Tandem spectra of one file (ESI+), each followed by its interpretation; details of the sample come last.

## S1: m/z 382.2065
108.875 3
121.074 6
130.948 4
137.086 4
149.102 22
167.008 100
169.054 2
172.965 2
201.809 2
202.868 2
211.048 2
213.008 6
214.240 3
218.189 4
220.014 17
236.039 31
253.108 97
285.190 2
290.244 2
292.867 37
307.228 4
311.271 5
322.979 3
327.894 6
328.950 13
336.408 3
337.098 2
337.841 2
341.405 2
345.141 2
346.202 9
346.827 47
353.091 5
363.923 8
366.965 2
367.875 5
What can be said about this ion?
The ion is C16H32NO9+. A better scan would help confirm this. RT = 1646 s Energy setting: 35.

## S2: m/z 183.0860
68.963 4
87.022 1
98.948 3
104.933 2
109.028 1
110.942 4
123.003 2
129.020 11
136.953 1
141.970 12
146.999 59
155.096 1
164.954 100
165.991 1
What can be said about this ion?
Tentative composition C6H15O6+. Some main peaks are unassigned, so the spectrum may be mixed. RT = 1661 s Energy setting: 35.

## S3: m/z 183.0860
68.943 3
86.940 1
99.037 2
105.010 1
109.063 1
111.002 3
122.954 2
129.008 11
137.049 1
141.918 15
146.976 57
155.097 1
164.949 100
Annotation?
The ion is C6H15O6+. A better scan would help confirm this. Some main peaks are unassigned, so the spectrum may be mixed. The spectrum may be mixed. RT = 1694 s Energy setting: 35.

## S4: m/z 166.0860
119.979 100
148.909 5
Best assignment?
Tentative composition C9H12NO2+. Some main peaks are unassigned, so the spectrum may be mixed. RT = 1717 s Energy setting: 35.

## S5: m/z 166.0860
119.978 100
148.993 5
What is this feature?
The ion is C9H12NO2+. A better scan would help confirm this. Some main peaks are unassigned, so the spectrum may be mixed. The spectrum may be mixed. RT = 1719 s Energy setting: 35.

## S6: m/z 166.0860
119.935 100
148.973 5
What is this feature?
The ion is C9H12NO2+. A better scan would help confirm this. Some main peaks are unassigned, so the spectrum may be mixed. The spectrum may be mixed. RT = 1722 s Energy setting: 35.

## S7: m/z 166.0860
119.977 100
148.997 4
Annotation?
Tentative composition C9H12NO2+. A better scan would help confirm this. Some main peaks are unassigned, so the spectrum may be mixed. RT = 1751 s Energy setting: 35.

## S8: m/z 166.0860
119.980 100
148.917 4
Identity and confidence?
Tentative composition C9H12NO2+. Some main peaks are unassigned, so the spectrum may be mixed. The spectrum may be mixed. RT = 1753 s Energy setting: 35.

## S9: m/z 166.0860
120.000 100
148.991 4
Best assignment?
Tentative composition C9H12NO2+. A better scan would help confirm this. Some main peaks are unassigned, so the spectrum may be mixed. The spectrum may be mixed. RT = 1755 s Energy setting: 35.

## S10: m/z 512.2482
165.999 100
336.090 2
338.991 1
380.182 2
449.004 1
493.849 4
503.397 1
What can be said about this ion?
Tentative formulas, best first: C25H38NO10+ (64% of fragment height); C23H39NNaO10+ (71% of fragment height). RT = 1757 s Energy setting: 35.

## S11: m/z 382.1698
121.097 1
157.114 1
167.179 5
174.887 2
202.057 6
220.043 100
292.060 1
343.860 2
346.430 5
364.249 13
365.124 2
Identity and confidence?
Tentative formulas, best first: C18H29N3O2PS+ (60% of fragment height). RT = 1771 s Energy setting: 35.

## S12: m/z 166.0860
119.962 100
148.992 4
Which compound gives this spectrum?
The ion is C9H12NO2+. A better scan would help confirm this. Some main peaks are unassigned, so the spectrum may be mixed. RT = 1789 s Energy setting: 35.

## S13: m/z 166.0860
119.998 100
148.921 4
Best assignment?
Tentative composition C9H12NO2+. Some main peaks are unassigned, so the spectrum may be mixed. RT = 1791 s Energy setting: 35.

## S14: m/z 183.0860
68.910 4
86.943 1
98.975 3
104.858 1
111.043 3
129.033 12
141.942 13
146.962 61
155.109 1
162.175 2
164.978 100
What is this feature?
The ion is C6H15O6+. A better scan would help confirm this. Some main peaks are unassigned, so the spectrum may be mixed. The spectrum may be mixed. RT = 1803 s Energy setting: 35.

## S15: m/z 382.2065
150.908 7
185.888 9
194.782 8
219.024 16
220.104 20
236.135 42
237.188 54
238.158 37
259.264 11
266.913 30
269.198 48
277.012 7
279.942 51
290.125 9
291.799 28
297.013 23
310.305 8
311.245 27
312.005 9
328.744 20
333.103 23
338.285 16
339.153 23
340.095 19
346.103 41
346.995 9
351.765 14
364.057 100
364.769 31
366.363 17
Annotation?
Tentative composition C16H32NO9+. A better scan would help confirm this. Some main peaks are unassigned, so the spectrum may be mixed. RT = 1838 s Energy setting: 35.

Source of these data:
Listed for the study as a whole: Petroselinum crispum, blank sample
Mass spectrometer: LTQ-FT (Thermo Fisher Scientific)
Sample metadata: cultivar: Paramount; treatment: greenhouse grown, 34S labeled; tissue: shoot; organism: Petroselinum crispum
Dataset: LC-MS analysis of parsley
